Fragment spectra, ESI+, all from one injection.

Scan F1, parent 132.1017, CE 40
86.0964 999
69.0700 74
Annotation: Tentatively Isoleucine, CCC(C)C(N)C(=O)O or a related isomer (C6H13NO2, [M+H]+). Retention time: 10.1 min.
Assigned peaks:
- m/z 69.0700 C5H9+ (loss of CH5NO2)
- m/z 86.0964 C5H12N+ (loss of CH2O2)
Ranked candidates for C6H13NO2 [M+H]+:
- Isoleucine, CCC(C)C(N)C(=O)O 0.26
- Leucine, CC(C)CC(N)C(=O)O 0.09
- Norleucine, CCCCC(N)C(=O)O 0.03
- other 0.62

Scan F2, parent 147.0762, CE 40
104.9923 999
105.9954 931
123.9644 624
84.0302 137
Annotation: Composition C5H11N2O3+; not identified further. This scan alone may not settle the call. Much of the strong signal is not assigned to this ion. Retention time: 9.7 min.

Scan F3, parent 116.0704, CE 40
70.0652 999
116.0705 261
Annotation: Proline, O=C(O)C1CCCN1; C5H9NO2, [M+H]+. No standard was run. Likely class: Carboxylic acids and derivatives. This scan alone may not settle the call. Retention time: 10.1 min.
Assigned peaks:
- m/z 70.0652 C4H8N+ pyrrolinium (proline/pyrrolidine immonium)
- m/z 116.0705 precursor
Ranked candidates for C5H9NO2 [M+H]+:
- Proline, O=C(O)C1CCCN1 0.90
- other 0.10

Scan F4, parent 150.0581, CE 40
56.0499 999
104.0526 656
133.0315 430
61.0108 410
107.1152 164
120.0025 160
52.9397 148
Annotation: [M+H]+ of C5H11NO2S, probably Methionine, CSCCC(N)C(=O)O. Likely class: Carboxylic acids and derivatives. Retention time: 9.8 min.
Assigned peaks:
- m/z 56.0499 C3H6N+ (loss of C2H6O2S)
- m/z 61.0108 C2H5S+ (loss of C3H7NO2)
- m/z 104.0526 C4H10NS+ (loss of CH2O2)
- m/z 133.0315 C5H9O2S+ (loss of NH3)
Ranked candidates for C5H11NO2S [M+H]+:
- Methionine, CSCCC(N)C(=O)O 0.89
- other 0.11

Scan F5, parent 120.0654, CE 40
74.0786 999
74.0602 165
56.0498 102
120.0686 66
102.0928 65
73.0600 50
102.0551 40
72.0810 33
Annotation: Composition C4H10NO3+; not identified further. Much of the strong signal is not assigned to this ion. Retention time: 9.8 min.

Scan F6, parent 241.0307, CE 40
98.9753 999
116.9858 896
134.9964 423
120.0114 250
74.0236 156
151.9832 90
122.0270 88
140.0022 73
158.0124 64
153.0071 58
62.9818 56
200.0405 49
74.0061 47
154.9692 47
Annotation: Cystine, NC(CSSCC(N)C(=O)O)C(=O)O; C6H12N2O4S2, [M+H]+. No standard was run. Likely class: Carboxylic acids and derivatives. This scan alone may not settle the call. The spectrum may be mixed. Retention time: 10.3 min.
Assigned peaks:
- m/z 74.0061 C2H4NS+ (loss of C4H9NO4S)
- m/z 74.0236 C2H4NO2+ (loss of C4H9NO2S2)
- m/z 98.9753 H3O4S+ (loss of C6H10N2S)
- m/z 120.0114 C3H6NO2S+ (loss of C3H7NO2S)
- m/z 122.0270 C3H8NO2S+ (loss of C3H5NO2S)
- m/z 140.0022 C2H6NO4S+ (loss of C4H7NS)
- m/z 151.9832 C3H6NO2S2+ (loss of C3H7NO2)
Ranked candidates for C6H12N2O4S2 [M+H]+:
- Cystine, NC(CSSCC(N)C(=O)O)C(=O)O 0.90
- other 0.10

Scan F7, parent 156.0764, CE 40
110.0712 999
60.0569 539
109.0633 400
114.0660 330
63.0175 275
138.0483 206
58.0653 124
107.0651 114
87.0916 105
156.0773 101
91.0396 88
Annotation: [M+H]+ of C6H9N3O2, probably histidine, NC(Cc1c[nH]cn1)C(=O)O. Likely class: Carboxylic acids and derivatives. The spectrum may be mixed. Retention time: 10.2 min.
Assigned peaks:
- m/z 58.0653 C3H8N+ (loss of C3H2N2O2)
- m/z 109.0633 C5H7N3+•
- m/z 110.0712 C5H8N3+ histidine immonium
- m/z 114.0660 C4H8N3O+ (loss of C2H2O)
- m/z 156.0773 precursor
Ranked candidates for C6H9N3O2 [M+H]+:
- histidine, NC(Cc1c[nH]cn1)C(=O)O 0.83
- other 0.17

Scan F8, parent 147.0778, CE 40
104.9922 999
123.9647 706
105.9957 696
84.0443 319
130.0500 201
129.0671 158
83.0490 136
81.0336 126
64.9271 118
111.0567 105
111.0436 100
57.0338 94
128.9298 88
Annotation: By mass alone: 130.0500 C5H8NO3+, 84.0443 C4H6NO+, 83.0490 C5H7O+, 81.0336 C5H5O+, 57.0338 C3H5O+. Possible markers: 84.0443 (glutamate or glutamine fragment). The spectrum may be mixed. Retention time: 10.0 min.

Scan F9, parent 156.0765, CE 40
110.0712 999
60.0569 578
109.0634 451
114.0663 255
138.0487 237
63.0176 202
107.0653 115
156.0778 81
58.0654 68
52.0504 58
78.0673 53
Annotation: [M+H]+ of C6H9N3O2, probably histidine, NC(Cc1c[nH]cn1)C(=O)O. Likely class: Carboxylic acids and derivatives. The spectrum may be mixed. Retention time: 10.0 min.
Assigned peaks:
- m/z 58.0654 C3H8N+ (loss of C3H2N2O2)
- m/z 109.0634 C5H7N3+•
- m/z 110.0712 C5H8N3+ histidine immonium
- m/z 114.0663 C4H8N3O+ (loss of C2H2O)
- m/z 156.0778 precursor
Ranked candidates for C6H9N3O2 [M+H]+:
- histidine, NC(Cc1c[nH]cn1)C(=O)O 0.83
- other 0.17

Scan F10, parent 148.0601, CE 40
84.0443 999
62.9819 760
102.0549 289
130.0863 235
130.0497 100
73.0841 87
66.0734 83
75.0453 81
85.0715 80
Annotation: [M+H]+ of C5H9NO4, probably glutamic acid, NC(CCC(=O)O)C(=O)O. The spectrum may be mixed. Retention time: 10.3 min.
Assigned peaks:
- m/z 84.0443 C4H6NO+ (loss of CH2O2 + H2O)
- m/z 102.0549 C4H8NO2+ (loss of CH2O2)
- m/z 130.0497 C5H8NO3+ (loss of H2O)
Ranked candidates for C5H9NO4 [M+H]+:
- glutamic acid, NC(CCC(=O)O)C(=O)O 0.86
- other 0.14

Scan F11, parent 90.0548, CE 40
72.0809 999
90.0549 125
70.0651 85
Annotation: Composition C3H8NO2+; not identified further. Much of the strong signal is not assigned to this ion. Retention time: 9.9 min.

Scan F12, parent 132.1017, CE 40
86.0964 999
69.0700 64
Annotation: Tentatively Isoleucine, CCC(C)C(N)C(=O)O or a related isomer (C6H13NO2, [M+H]+). Likely class: Carboxylic acids and derivatives. Retention time: 10.2 min.
Assigned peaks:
- m/z 69.0700 C5H9+ (loss of CH5NO2)
- m/z 86.0964 C5H12N+ (loss of CH2O2)
Ranked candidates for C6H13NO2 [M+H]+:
- Isoleucine, CCC(C)C(N)C(=O)O 0.26
- Leucine, CC(C)CC(N)C(=O)O 0.09
- Norleucine, CCCCC(N)C(=O)O 0.03
- other 0.62

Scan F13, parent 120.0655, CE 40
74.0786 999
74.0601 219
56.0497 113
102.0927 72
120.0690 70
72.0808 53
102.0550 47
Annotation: Composition C4H10NO3+; not identified further. Much of the strong signal is not assigned to this ion. The spectrum may be mixed. Retention time: 10.1 min.

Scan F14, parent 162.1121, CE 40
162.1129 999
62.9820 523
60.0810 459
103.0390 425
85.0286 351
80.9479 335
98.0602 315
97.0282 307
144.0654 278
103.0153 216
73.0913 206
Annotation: Tentative composition C7H16NO3+. The spectrum may be mixed. Retention time: 10.3 min.

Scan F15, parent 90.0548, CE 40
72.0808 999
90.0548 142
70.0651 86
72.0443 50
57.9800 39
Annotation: Composition C3H8NO2+; not identified further. Much of the strong signal is not assigned to this ion. Retention time: 10.1 min.

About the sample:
Source: Mus musculus
MS platform: Thermo Q Exactive Orbitrap
This injection: material: tumor interstitial fluid (pancreatic ductal adenocarcinoma); time: 2 hours after treatment; treatment: arginase inhibitor CB-1158; dose: 100 mg/kg; chromatography: HILIC; XBridge Amide (100 x 4.6mm,3.5um)
Title: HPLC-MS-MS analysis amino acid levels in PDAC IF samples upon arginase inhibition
